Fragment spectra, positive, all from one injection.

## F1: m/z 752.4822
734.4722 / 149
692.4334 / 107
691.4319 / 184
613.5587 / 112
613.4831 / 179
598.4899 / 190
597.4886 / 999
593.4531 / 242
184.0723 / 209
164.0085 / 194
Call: Losses from the precursor: H2O to 734.4722. Retention 555 s.

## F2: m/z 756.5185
599.4951 / 82
598.4915 / 409
597.4881 / 999
315.2322 / 96 C21H31O2+
259.2050 / 77 C18H27O+
184.0729 / 100 C5H15NO4P+
Call: Tentative composition C41H75NO9P+. Retention 556 s.

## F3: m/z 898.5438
814.5012 / 56 C46H73NO9P+ (CH8O4 lost)
597.4791 / 97
596.4757 / 447
595.4722 / 999
220.0377 / 49 C7H11NO5P+
188.0923 / 61 C8H14NO4+
184.0726 / 108 C5H15NO4P+
Call: Tentative composition C47H81NO13P+. Retention 569 s.

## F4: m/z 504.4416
226.2163 / 156 C14H28NO+
209.2092 / 166
208.2058 / 999 C14H26N+
196.2059 / 101 C13H26N+
Call: Tentatively the lipid Cer 32:4;O2 (C32H57NO3, [M+H]+). Retention 574 s.

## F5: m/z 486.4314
484.4355 / 102
226.2161 / 184 C14H28NO+
209.2097 / 181
208.2060 / 999 C14H26N+
196.2051 / 106 C13H26N+
85.0287 / 46 C4H5O2+
Call: Probably Cer 32:4;O2, C32H57NO3, as [M+H-H2O]+. Retention 574 s.

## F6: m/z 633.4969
494.4843 / 63
493.4809 / 347
492.4785 / 999 C32H62NO2+ (C2H8NO4P lost)
476.4742 / 67
475.4715 / 348
474.4671 / 975 C32H60NO+ (C2H10NO5P lost)
309.2986 / 60
308.2942 / 285 C20H38NO+
209.2095 / 146
208.2060 / 868 C14H26N+
Call: Probably PE-Cer 32:1;O2, C34H69N2O6P, as [M+H]+. Retention 575 s.

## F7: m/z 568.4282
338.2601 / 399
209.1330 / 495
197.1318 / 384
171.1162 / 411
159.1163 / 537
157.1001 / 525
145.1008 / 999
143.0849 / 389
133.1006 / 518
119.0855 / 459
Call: Small ions: 171.1162 C13H15+, 159.1163 C12H15+, 145.1008 C11H13+, 143.0849 C11H11+, 133.1006 C10H13+, 119.0855 C9H11+. Retention 580 s.

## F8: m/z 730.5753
595.4719 / 999
590.5601 / 89
589.5567 / 191 C39H73O3+ (C2H8NO4P lost)
335.2571 / 70 C21H35O3+
304.2630 / 81 C20H34NO+
261.2208 / 76 C18H29O+
184.0730 / 302 C5H15NO4P+
135.1161 / 59 C10H15+
121.1009 / 80 C9H13+
Call: Tentative composition C41H81NO7P+. Likely class: Glycerophospholipids. Retention 584 s.

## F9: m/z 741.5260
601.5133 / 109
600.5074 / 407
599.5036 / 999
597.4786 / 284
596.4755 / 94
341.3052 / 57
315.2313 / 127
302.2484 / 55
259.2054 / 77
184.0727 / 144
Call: Tentative composition C41H75NO8P+. Likely class: Glycerophospholipids. What was isolated is the M+1 isotope of that ion. Retention 589 s.

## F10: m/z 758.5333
601.5090 / 90
600.5072 / 440
599.5038 / 999 C39H67O4+ (C2H10NO5P lost)
341.3047 / 47 C21H41O3+
315.2320 / 100 C21H31O2+
302.2476 / 52 C20H32NO+
259.2051 / 88 C18H27O+
184.0727 / 102 C5H15NO4P+
133.1007 / 41 C10H13+
Call: Tentative composition C41H77NO9P+. Retention 590 s.

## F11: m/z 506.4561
226.2163 / 172 C14H28NO+
209.2086 / 147
208.2057 / 999 C14H26N+
196.2054 / 104 C13H26N+
Call: Tentatively the lipid Cer 32:3;O2 (C32H59NO3, [M+H]+). Retention 594 s.

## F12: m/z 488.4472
488.4498 / 46 C32H58NO2+ (precursor)
226.2162 / 183 C14H28NO+
209.2089 / 202
208.2058 / 999 C14H26N+
196.2054 / 132 C13H26N+
Call: Tentatively the lipid Cer 32:3;O2 (C32H59NO3, [M+H-H2O]+). Retention 595 s.

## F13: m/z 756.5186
753.5245 / 58
616.5027 / 245
615.5699 / 118
615.4990 / 547 C39H67O5+ (C2H8NO4P lost)
601.5204 / 56 C39H69O4+ (C2H6NO5P lost)
600.5052 / 83
599.5045 / 255 C39H67O4+ (C2H8NO5P lost)
219.1752 / 180 C15H23O+
185.0747 / 91
184.0728 / 999 C5H15NO4P+
Call: Tentative composition C41H75NO9P+. Likely class: Glycerophospholipids. Retention 598 s.

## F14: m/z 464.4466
226.2158 / 147 C14H28NO+
209.2093 / 137
208.2060 / 999 C14H26N+
196.2047 / 116
Call: Probably Cer 30:1;O2, C30H59NO3, as [M+H-H2O]+. Retention 613 s.

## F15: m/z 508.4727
226.2163 / 162 C14H28NO+
209.2088 / 162
208.2058 / 999 C14H26N+
196.2061 / 119 C13H26N+
Call: Tentatively the lipid Cer 32:2;O2 (C32H61NO3, [M+H]+). Retention 618 s.

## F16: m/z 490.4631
226.2158 / 146 C14H28NO+
209.2083 / 149
208.2059 / 999 C14H26N+
196.2061 / 131 C13H26N+
Call: Tentatively the lipid Cer 32:2;O2 (C32H61NO3, [M+H-H2O]+). Retention 618 s.

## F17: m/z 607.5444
607.5431 / 999 C37H71N2O4+ (precursor)
313.2730 / 358 C19H37O3+
221.1886 / 342
189.1641 / 326 C14H21+
163.1472 / 495 C12H19+
149.1332 / 593 C11H17+
135.1175 / 500 C10H15+
123.1168 / 366 C9H15+
121.1008 / 441 C9H13+
95.0856 / 395 C7H11+
Call: Tentative composition C37H71N2O4+. Another ion of the same compound would help confirm this. Retention 623 s.

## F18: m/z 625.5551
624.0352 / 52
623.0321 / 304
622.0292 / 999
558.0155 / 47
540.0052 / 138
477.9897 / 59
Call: Ion formula C37H73N2O5+; adduct and structure open. Some main peaks are unassigned, so the spectrum may be mixed. Retention 625 s.

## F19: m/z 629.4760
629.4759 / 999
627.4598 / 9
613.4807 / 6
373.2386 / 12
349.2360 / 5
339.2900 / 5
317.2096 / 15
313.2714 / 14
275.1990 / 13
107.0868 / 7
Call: Tentative composition C37H66NaO6+. Retention 626 s.

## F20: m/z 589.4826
587.5475 / 189
333.2437 / 290 C21H33O3+
314.2767 / 249
313.2732 / 783 C19H37O3+
260.2090 / 236
259.2054 / 999 C18H27O+
241.1945 / 224 C18H25+
161.1328 / 234 C12H17+
147.1169 / 260 C11H15+
133.1011 / 222 C10H13+
Call: Ion C37H65O5+, likely [M+H]+ of C37H64O5; structure open. Likely class: Glycerolipids. Retention 626 s.

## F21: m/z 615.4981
615.5000 / 293 C39H67O5+ (precursor)
340.2936 / 232
339.2896 / 906 C21H39O3+
333.2424 / 437 C21H33O3+
259.2044 / 999 C18H27O+
161.1323 / 183 C12H17+
147.1174 / 261 C11H15+
135.1156 / 174
133.0995 / 170
121.1012 / 183 C9H13+
Call: Ion C39H67O5+, likely [M+H]+ of C39H66O5; structure open. Likely class: Glycerolipids. Retention 631 s.

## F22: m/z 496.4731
494.5658 / 109
226.2204 / 43
212.2007 / 204 C13H26NO+
208.2054 / 132 C14H26N+
207.1945 / 46
206.1870 / 42
195.1919 / 159
194.1905 / 999 C13H24N+
182.1910 / 124 C12H24N+
180.1750 / 46 C12H22N+
Call: Tentatively the lipid Cer 31:1;O2 (C31H61NO3, [M+H]+). Retention 632 s.

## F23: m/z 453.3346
453.3352 / 126 C28H46NaO3+ (precursor)
188.0383 / 102
187.0365 / 999 C9H8NaO3+
Call: Tentative composition C28H46NaO3+. Retention 638 s.
Structure candidates for C28H46O3 [M+Na]+, most likely first: Cc1c(O)cc2c(c1C=O)OC(C)(CCCC(C)CCCC(C)CCCC(C)C)CC2: 0.11; Cc1cc(O)c(C=O)c2c1OC(C)(CCCC(C)CCCC(C)CCCC(C)C)CC2: 0.10; CC(=O)c1c(O)ccc2c1OC(C)(CCCC(C)CCCC(C)CCCC(C)C)CC2: 0.06; CC(=O)c1cc2c(cc1O)OC(C)(CCCC(C)CCCC(C)CCCC(C)C)CC2: 0.04; not listed: 0.69

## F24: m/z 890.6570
872.6437 / 76 C48H90NO12+ (H2O lost)
549.5447 / 279
548.5401 / 731 C36H70NO2+
531.5334 / 48
530.5306 / 139 C36H68NO+
518.5286 / 56 C35H68NO+
226.2163 / 142 C14H28NO+
209.2098 / 129
208.2058 / 999 C14H26N+
196.2054 / 74 C13H26N+
Call: Probably Hex2Cer 36:1;O2, C48H91NO13, as [M+H]+. Retention 643 s.

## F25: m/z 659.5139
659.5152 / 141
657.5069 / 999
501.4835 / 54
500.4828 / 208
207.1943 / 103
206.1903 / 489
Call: Ion formula C36H72N2O6P+; adduct and structure open. Retention 645 s.

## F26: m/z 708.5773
530.5262 / 43
529.5136 / 55
528.5134 / 119 C36H66NO+ (C6H12O6 lost)
234.2230 / 57
207.1929 / 162
206.1902 / 999 C14H24N+
Call: Probably HexCer 36:2;O2, C42H79NO8, as [M+H-H2O]+. Retention 650 s.

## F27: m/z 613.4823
613.4839 / 999 C39H65O5+ (precursor)
596.4761 / 109
595.4711 / 177 C39H63O4+ (H2O lost)
335.2568 / 180 C21H35O3+
261.2226 / 151
159.1168 / 121 C12H15+
147.1170 / 114 C11H15+
135.1170 / 169 C10H15+
133.1015 / 116 C10H13+
109.1008 / 105 C8H13+
Call: Ion C39H65O5+, likely [M+H]+ of C39H64O5; structure open. This scan alone may not settle the call. Retention 651 s.

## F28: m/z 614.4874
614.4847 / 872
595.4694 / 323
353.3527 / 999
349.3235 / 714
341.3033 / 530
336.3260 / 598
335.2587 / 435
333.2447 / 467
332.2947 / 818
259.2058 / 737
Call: Ion formula C39H65O5+; adduct and structure open. What was isolated is the M+1 isotope of that ion. Retention 653 s.

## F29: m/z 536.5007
536.4946 / 48
534.4861 / 535
518.4940 / 62 C34H64NO2+ (H2O lost)
299.3055 / 47
282.2815 / 189
226.2153 / 114 C14H28NO+
209.2098 / 133
208.2060 / 999 C14H26N+
206.1900 / 68 C14H24N+
196.2074 / 204
Call: Tentatively the lipid Cer 34:2;O2 (C34H65NO3, [M+H]+). Retention 660 s.

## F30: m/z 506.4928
226.2158 / 158 C14H28NO+
222.2201 / 79
212.2028 / 44
209.2092 / 185
208.2060 / 999 C14H26N+
196.2051 / 123 C13H26N+
194.1900 / 212 C13H24N+
Call: Tentatively the lipid Cer 33:1;O2 (C33H65NO3, [M+H-H2O]+). Retention 664 s.

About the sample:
Source given for the study: food metagenome
Acquired on: maXis
Sample: extract: ethanol-water (19:1); method: C18 reverse phase, positive ESI, maXis Impact HD; material: silkworm
Project: GFOP - Food - Italy - Italy plate2
